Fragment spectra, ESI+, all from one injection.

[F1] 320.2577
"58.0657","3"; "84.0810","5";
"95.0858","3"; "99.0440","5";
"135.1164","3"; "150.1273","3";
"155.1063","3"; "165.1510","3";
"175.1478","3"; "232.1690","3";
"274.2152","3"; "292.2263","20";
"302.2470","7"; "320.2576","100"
By mass alone: 99.0440 C5H7O2+, 95.0858 C7H11+, 84.0810 C5H10N+. Retention time: 10.7 min.

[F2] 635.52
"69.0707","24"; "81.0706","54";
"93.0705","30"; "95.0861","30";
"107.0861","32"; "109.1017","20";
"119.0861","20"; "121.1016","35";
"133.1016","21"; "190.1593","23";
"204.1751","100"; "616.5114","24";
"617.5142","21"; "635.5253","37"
By mass alone: 119.0861 C9H11+, 109.1017 C8H13+, 107.0861 C8H11+. Retention time: 10.7 min.

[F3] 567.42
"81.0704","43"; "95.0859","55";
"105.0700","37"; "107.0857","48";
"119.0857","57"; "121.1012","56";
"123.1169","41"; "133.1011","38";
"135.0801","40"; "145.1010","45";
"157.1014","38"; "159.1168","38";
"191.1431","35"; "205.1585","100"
By mass alone: 159.1168 C12H15+, 157.1014 C12H13+, 145.1010 C11H13+, 135.0801 C9H11O+, 123.1169 C9H15+, 119.0857 C9H11+, 107.0857 C8H11+, 105.0700 C8H9+, 95.0859 C7H11+, 81.0704 C6H9+. Retention time: 10.8 min.

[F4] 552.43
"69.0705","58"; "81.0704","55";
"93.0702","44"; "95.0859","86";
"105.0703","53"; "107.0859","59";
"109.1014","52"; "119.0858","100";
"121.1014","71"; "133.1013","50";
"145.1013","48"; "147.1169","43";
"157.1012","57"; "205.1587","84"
By mass alone: 157.1012 C12H13+, 147.1169 C11H15+, 145.1013 C11H13+, 119.0858 C9H11+, 109.1014 C8H13+, 107.0859 C8H11+, 105.0703 C8H9+, 95.0859 C7H11+, 93.0702 C7H9+, 81.0704 C6H9+. Retention time: 10.8 min.

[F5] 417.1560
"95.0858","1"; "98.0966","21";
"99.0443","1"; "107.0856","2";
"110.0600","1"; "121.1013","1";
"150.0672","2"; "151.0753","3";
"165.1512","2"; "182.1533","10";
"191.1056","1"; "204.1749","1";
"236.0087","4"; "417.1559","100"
By mass alone: 107.0856 C8H11+, 99.0443 C5H7O2+, 98.0966 C6H12N+, 95.0858 C7H11+. Retention time: 10.7 min.

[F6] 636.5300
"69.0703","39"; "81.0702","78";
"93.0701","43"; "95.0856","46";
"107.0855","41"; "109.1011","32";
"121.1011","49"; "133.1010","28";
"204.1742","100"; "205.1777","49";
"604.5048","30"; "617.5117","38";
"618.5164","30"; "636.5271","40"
By mass alone: 109.1011 C8H13+, 107.0855 C8H11+, 95.0856 C7H11+, 93.0701 C7H9+, 81.0702 C6H9+, 69.0703 C5H9+. Retention time: 10.7 min.

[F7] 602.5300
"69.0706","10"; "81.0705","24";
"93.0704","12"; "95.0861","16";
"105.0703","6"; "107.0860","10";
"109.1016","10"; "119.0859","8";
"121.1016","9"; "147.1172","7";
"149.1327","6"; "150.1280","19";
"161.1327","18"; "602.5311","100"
By mass alone: 161.1327 C12H17+, 150.1280 C10H16N+, 149.1327 C11H17+, 147.1172 C11H15+, 119.0859 C9H11+, 109.1016 C8H13+, 107.0860 C8H11+, 105.0703 C8H9+, 95.0861 C7H11+, 93.0704 C7H9+. Retention time: 10.7 min.

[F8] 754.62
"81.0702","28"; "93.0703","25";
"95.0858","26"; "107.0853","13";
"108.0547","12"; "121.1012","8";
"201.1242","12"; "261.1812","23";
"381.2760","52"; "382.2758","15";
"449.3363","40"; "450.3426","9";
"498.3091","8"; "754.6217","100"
By mass alone: 107.0853 C8H11+, 95.0858 C7H11+, 93.0703 C7H9+, 81.0702 C6H9+. Retention time: 10.7 min.

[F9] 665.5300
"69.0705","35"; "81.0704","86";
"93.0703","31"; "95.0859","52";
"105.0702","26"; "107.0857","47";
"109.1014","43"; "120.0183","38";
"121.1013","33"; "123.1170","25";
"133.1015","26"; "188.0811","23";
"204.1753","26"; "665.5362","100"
By mass alone: 123.1170 C9H15+, 109.1014 C8H13+, 107.0857 C8H11+, 105.0702 C8H9+, 95.0859 C7H11+, 93.0703 C7H9+, 81.0704 C6H9+. Retention time: 10.7 min.

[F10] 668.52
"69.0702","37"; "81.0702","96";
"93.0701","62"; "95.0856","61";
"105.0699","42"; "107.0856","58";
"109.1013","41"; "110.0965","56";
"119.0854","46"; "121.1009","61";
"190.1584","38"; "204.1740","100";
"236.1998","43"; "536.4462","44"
By mass alone: 119.0854 C9H11+, 110.0965 C7H12N+, 109.1013 C8H13+, 107.0856 C8H11+, 105.0699 C8H9+, 95.0856 C7H11+, 93.0701 C7H9+, 81.0702 C6H9+, 69.0702 C5H9+. Retention time: 10.7 min.

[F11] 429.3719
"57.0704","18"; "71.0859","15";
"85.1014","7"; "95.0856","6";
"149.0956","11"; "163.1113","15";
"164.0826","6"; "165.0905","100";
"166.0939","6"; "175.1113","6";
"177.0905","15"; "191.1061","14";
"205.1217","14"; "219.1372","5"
By mass alone: 95.0856 C7H11+, 85.1014 C6H13+, 71.0859 C5H11+, 57.0704 C4H9+. Retention time: 10.8 min.

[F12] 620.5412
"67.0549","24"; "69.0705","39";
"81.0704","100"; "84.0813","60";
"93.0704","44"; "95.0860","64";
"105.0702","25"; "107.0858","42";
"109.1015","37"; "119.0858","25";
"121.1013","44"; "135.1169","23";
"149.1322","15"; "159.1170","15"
By mass alone: 159.1170 C12H15+, 149.1322 C11H17+, 119.0858 C9H11+, 109.1015 C8H13+, 107.0858 C8H11+, 105.0702 C8H9+, 95.0860 C7H11+, 93.0704 C7H9+, 84.0813 C5H10N+, 81.0704 C6H9+. Retention time: 10.8 min.

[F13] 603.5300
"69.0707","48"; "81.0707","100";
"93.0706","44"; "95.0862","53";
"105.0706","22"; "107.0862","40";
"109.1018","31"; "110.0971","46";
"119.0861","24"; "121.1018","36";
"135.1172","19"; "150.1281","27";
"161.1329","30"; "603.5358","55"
By mass alone: 161.1329 C12H17+, 150.1281 C10H16N+, 119.0861 C9H11+. Retention time: 10.7 min.

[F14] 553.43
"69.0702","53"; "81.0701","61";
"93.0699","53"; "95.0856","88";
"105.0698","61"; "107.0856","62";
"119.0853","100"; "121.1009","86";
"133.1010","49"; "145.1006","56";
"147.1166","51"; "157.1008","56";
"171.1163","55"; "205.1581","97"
By mass alone: 147.1166 C11H15+, 119.0853 C9H11+, 107.0856 C8H11+, 105.0698 C8H9+, 95.0856 C7H11+, 93.0699 C7H9+, 81.0701 C6H9+, 69.0702 C5H9+. Retention time: 10.8 min.

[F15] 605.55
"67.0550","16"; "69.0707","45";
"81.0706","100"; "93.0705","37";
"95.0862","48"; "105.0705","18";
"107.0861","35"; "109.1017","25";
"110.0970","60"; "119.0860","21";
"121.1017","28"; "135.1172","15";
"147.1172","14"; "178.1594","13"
By mass alone: 147.1172 C11H15+, 119.0860 C9H11+, 110.0970 C7H12N+, 109.1017 C8H13+, 107.0861 C8H11+. Retention time: 10.7 min.

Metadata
Organism: Euphorbiaceae
MS platform: Q-Exactive Plus
Preparation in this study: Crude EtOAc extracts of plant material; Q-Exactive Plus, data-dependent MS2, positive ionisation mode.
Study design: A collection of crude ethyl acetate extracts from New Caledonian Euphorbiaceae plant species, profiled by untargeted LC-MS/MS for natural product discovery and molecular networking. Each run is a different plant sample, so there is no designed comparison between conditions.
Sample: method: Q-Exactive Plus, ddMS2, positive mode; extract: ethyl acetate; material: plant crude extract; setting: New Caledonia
Study: New Caledonian Euphorbiaceae part1
